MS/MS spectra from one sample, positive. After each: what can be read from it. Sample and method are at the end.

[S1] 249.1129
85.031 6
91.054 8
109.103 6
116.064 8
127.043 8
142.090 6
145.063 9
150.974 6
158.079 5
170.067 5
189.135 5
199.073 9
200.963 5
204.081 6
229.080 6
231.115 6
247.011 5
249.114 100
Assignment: Best ion formula, uncertain: C14H17O4+. A better scan would help confirm this. RT 2.2 min.

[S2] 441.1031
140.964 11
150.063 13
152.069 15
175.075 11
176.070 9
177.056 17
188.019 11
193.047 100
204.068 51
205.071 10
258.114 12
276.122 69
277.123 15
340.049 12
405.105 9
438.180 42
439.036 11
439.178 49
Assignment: Ion formula C19H21O12+; adduct and structure open. A better scan would help confirm this. Much of the strong signal is not assigned to this ion. RT 2.1 min.

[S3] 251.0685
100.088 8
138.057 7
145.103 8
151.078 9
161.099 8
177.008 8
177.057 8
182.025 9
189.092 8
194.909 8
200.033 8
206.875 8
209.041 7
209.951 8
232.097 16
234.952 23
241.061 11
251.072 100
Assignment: Best ion formula, uncertain: C16H11O3+. May be an in-source fragment. RT 2.1 min.

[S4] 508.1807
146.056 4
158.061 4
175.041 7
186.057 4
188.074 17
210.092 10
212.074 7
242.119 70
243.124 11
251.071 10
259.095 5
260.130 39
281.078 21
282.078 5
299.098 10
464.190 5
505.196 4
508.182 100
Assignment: Ion C24H30NO11+, likely [M+H]+ of C24H29NO11; structure open. RT 2.1 min.
Peak formulas, by exact mass: m/z 508.182 C24H30NO11+ precursor; m/z 464.190 C23H30NO9+; m/z 299.098 C10H19O10+; m/z 282.078 C16H12NO4+; m/z 260.130 C15H18NO3+; m/z 259.095 C15H15O4+; m/z 251.071 C16H11O3+; m/z 242.119 C15H16NO2+; m/z 210.092 C14H12NO+; m/z 158.061 C10H8NO+

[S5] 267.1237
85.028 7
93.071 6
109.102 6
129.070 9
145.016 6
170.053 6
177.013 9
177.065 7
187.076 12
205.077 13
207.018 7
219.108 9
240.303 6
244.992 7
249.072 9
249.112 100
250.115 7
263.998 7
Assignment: Best ion formula, uncertain: C14H19O5+. A better scan would help confirm this. RT 2.2 min.
Peak formulas, by exact mass: m/z 249.112 C14H17O4+; m/z 187.076 C12H11O2+; m/z 129.070 C10H9+; m/z 109.102 C8H13+; m/z 93.071 C7H9+; m/z 85.028 C4H5O2+

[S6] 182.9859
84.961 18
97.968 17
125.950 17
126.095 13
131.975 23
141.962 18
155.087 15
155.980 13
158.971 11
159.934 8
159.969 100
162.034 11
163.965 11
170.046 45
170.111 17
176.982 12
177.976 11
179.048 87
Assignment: Reads as inorganic or metal-containing ion. A better scan would help confirm this. RT 2.2 min.

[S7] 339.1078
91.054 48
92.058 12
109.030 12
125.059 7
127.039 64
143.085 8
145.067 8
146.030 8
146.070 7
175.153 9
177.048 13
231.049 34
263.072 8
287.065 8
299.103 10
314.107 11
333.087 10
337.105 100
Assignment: Ion formula C16H19O8+; adduct and structure open. A better scan would help confirm this. RT 2.2 min.

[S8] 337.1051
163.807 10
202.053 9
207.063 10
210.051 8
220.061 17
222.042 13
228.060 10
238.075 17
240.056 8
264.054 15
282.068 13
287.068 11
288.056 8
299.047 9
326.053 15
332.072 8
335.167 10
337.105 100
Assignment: Best ion formula, uncertain: C18H18NaO5+. A better scan would help confirm this. RT 2.0 min.

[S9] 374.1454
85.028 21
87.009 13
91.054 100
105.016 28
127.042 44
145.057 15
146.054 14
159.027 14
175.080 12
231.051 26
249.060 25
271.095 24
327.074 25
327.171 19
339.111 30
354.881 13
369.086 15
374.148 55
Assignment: Ion formula C16H24NO9+; adduct and structure open. A better scan would help confirm this. RT 2.2 min.

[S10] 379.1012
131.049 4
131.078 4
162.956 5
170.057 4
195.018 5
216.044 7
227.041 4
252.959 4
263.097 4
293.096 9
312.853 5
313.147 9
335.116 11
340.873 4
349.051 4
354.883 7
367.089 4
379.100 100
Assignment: Ion formula C16H20NaO9+; adduct and structure open. Another ion of the same compound would help confirm this. RT 2.2 min.

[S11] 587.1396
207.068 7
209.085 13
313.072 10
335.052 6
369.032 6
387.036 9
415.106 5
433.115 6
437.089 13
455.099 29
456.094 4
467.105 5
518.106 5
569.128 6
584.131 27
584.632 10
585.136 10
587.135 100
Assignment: Best ion formula, uncertain: C26H28NaO14+. RT 2.3 min.
Peak formulas, by exact mass: m/z 587.135 C26H28NaO14+ precursor; m/z 569.128 C26H26NaO13+; m/z 369.032 C11H13O14+; m/z 335.052 C17H12NaO6+

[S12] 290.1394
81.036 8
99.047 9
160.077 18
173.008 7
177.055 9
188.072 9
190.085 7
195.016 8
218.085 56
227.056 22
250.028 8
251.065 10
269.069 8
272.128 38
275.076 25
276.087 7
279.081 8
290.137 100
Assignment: Ion C16H20NO4+, likely [M+H]+ of C16H19NO4; structure open. RT 2.1 min.

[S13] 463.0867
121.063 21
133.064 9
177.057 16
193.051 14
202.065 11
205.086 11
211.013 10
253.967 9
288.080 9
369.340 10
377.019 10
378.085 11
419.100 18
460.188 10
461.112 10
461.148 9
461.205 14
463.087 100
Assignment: Best ion formula, uncertain: C19H20NaO12+. Another ion of the same compound would help confirm this. RT 2.1 min.

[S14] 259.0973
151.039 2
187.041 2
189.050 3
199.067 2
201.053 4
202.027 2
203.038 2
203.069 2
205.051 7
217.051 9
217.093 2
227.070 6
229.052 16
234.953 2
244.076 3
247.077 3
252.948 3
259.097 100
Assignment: Ion C15H15O4+, likely [M+H]+ of C15H14O4; structure open. RT 2.0 min.
Structure candidates for C15H14O4 [M+H]+, most likely first: 5-Methoxyseselin, COc1cc2c(c3oc(=O)ccc13)C=CC(C)(C)O2, p=7%; Alloxanthoxyletin, COc1cc2oc(=O)ccc2c2c1C=CC(C)(C)O2, p=6%; Xanthoxyletin, COc1c2c(cc3oc(=O)ccc13)OC(C)(C)C=C2, p=4%; Luvangetin, COc1c2c(cc3ccc(=O)oc13)C=CC(C)(C)O2, p=4%; not listed, p=79%
Peak formulas, by exact mass: m/z 259.097 C15H15O4+ precursor; m/z 229.052 C13H9O4+; m/z 227.070 C14H11O3+; m/z 217.051 C12H9O4+; m/z 205.051 C11H9O4+; m/z 203.069 C12H11O3+; m/z 151.039 C8H7O3+

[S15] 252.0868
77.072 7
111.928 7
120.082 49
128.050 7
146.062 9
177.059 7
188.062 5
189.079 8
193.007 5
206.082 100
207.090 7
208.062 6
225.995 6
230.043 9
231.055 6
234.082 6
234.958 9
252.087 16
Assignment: Ion C12H14NO5+, likely [M+H]+ of C12H13NO5; structure open. RT 2.0 min.
Peak formulas, by exact mass: m/z 252.087 C12H14NO5+ precursor; m/z 208.062 C10H10NO4+; m/z 206.082 C11H12NO3+; m/z 146.062 C9H8NO+; m/z 128.050 C9H6N+; m/z 120.082 C8H10N+

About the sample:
Source: Citrus sinensis
MS platform: maXis 4G
Preparation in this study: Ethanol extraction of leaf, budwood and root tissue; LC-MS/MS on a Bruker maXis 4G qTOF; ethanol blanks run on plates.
Sample metadata: strain: Hamlin scion; setting: orchard grove; material: Budwood; genotype: rootstock Swingle; disease rating: 3.5; extract: ethanol
Title: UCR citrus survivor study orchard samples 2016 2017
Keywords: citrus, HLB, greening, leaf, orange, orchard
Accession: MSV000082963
